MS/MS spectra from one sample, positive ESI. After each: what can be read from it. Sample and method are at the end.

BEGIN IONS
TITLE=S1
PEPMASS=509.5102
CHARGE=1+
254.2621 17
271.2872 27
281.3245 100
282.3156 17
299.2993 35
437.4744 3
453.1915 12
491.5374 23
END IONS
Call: Likely formula C32H64N2O2 ([M+H]+, ion C32H65N2O2+). This scan alone may not settle the call. Elutes at 63.0 min.
Possible structures for C32H64N2O2 [M+H]+ (probability): N-[2-(tetradecanoylamino)ethyl]hexadecanamide, CCCCCCCCCCCCCCCC(=O)NCCNC(=O)CCCCCCCCCCCCC (0.45); none of these (0.55)

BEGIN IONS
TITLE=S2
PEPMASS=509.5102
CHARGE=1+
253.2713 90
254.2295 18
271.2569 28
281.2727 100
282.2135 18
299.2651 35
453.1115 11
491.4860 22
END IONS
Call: The ion is C32H65N2O2+. This scan alone may not settle the call. Much of the strong signal is not assigned to this ion. Elutes at 63.0 min.

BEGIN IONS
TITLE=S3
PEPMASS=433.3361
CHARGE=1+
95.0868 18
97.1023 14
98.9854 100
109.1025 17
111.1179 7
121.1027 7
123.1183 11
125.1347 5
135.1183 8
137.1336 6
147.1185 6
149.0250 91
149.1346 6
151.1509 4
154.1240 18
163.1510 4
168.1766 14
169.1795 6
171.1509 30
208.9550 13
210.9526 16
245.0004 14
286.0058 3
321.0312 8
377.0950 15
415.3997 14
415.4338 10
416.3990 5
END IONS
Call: Best ion formula, uncertain: C27H45O4+. This scan alone may not settle the call. Elutes at 62.4 min.

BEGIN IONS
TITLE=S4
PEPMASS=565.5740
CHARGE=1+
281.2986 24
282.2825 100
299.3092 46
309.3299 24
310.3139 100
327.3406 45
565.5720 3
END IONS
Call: Peaks explained: 310.3139 C20H40NO+, 282.2825 C18H36NO+. Likely N-[2-(hexadecanoylamino)ethyl]octadecanamide, CCCCCCCCCCCCCCCCCC(=O)NCCNC(=O)CCCCCCCCCCCCCCC or a close isomer (C36H72N2O2, [M+H]+). Class: Fatty Acyls. Elutes at 62.6 min.
Possible structures for C36H72N2O2 [M+H]+ (probability): N-[2-(hexadecanoylamino)ethyl]octadecanamide, CCCCCCCCCCCCCCCCCC(=O)NCCNC(=O)CCCCCCCCCCCCCCC (0.73); none of these (0.27)

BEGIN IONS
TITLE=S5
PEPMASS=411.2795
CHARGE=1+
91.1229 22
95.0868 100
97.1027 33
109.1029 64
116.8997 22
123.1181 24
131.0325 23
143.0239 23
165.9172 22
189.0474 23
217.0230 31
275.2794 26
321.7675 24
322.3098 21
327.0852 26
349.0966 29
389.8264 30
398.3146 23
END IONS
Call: Best ion formula, uncertain: C23H39O6+. This scan alone may not settle the call. Elutes at 62.7 min.

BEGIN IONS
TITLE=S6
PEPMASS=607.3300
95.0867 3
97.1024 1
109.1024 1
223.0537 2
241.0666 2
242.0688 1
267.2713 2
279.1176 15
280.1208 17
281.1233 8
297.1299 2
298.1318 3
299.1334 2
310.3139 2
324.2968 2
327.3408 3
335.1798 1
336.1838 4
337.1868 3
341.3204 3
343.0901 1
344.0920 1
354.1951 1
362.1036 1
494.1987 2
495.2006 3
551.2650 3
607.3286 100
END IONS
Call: Low-mass fragments fit 109.1024 C8H13+, 97.1024 C7H13+, 95.0867 C7H11+. Elutes at 62.6 min.

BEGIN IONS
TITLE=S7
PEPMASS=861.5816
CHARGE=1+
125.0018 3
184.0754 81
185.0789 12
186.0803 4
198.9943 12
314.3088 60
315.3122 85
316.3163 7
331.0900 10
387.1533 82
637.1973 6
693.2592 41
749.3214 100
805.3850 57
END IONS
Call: Best ion formula, uncertain: C48H82N2O9P+. Elutes at 62.3 min.

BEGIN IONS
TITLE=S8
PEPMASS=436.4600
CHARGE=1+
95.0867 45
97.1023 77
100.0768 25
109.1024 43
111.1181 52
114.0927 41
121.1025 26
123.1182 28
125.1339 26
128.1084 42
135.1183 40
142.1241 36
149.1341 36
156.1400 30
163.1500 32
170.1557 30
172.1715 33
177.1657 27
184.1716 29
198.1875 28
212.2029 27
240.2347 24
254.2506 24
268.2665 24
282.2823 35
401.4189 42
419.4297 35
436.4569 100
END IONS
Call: Low-mass fragments fit 163.1500 C12H19+, 149.1341 C11H17+, 135.1183 C10H15+, 114.0927 C6H12NO+, 111.1181 C8H15+, 109.1024 C8H13+, 97.1023 C7H13+, 95.0867 C7H11+. Elutes at 62.4 min.

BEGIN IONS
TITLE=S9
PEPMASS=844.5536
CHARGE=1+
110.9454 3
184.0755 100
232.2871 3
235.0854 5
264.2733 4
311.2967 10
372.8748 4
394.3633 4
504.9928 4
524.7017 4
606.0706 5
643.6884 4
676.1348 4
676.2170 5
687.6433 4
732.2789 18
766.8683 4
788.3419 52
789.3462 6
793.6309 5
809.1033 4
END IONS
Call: Tentatively the lipid PC 40:9;O (C48H78NO9P, [M+H]+). Elutes at 62.3 min.

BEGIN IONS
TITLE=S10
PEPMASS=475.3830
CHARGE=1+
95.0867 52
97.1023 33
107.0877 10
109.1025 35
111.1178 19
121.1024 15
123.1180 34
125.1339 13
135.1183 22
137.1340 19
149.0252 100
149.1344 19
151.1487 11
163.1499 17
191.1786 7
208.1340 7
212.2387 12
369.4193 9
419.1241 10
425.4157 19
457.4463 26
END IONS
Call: Likely formula C30H50O4 ([M+H]+, ion C30H51O4+). Elutes at 63.1 min.

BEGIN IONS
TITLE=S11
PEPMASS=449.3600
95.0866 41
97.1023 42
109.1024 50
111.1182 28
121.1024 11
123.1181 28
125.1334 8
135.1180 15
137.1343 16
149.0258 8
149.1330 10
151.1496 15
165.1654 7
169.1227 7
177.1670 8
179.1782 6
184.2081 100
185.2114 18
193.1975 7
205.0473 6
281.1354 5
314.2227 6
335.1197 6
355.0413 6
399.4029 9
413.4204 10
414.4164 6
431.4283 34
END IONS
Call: Low-mass fragments fit 151.1496 C11H19+, 137.1343 C10H17+, 135.1180 C10H15+, 123.1181 C9H15+, 111.1182 C8H15+, 109.1024 C8H13+, 97.1023 C7H13+, 95.0866 C7H11+. Candidate ion formulas, none certain: C27H49N2OS+ (score 0.09, explains 69%). Elutes at 62.9 min.

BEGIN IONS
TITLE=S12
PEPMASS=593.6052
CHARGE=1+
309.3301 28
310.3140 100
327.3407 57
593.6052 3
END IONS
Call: Likely CCCCCCCCCCCCCCCCCC(=O)NCCNC(=O)CCCCCCCCCCCCCCCCC or a close isomer (C38H76N2O2, [M+H]+). Class: Fatty Acyls. Elutes at 63.0 min.
Possible structures for C38H76N2O2 [M+H]+ (probability): CCCCCCCCCCCCCCCCCC(=O)NCCNC(=O)CCCCCCCCCCCCCCCCC (0.75); none of these (0.25)

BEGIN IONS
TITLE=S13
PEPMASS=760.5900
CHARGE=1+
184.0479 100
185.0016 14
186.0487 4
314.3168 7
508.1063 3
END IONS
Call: Best ion formula, uncertain: C42H83NO8P+. Elutes at 63.0 min.

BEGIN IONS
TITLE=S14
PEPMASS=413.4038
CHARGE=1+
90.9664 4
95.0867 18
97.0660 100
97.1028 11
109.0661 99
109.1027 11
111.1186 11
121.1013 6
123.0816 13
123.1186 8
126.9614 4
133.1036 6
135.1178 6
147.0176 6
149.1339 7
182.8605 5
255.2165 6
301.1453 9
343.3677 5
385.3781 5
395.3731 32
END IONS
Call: Fragments: 109.0661 C7H9O+, 97.0660 C6H9O+. Likely formula C26H52O3 ([M+H]+, ion C26H53O3+). Class: Fatty Acyls. Elutes at 63.1 min.

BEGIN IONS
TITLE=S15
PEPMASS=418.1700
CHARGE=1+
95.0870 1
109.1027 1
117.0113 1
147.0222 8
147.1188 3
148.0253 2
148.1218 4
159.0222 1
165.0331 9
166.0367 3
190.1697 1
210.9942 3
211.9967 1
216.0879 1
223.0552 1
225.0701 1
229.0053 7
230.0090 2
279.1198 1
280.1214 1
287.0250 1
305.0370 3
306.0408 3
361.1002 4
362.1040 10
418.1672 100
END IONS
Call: Low-mass fragments fit 147.1188 C11H15+, 109.1027 C8H13+, 95.0870 C7H11+. Elutes at 62.2 min.

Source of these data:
Organism: Mus musculus
Acquired on: LTQ Orbitrap Velos
Preparation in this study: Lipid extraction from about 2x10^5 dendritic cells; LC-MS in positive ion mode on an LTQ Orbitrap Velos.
Time: 24 h
Method: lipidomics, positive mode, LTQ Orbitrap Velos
Material: dendritic cells
Treatment: mock inoculum
Study: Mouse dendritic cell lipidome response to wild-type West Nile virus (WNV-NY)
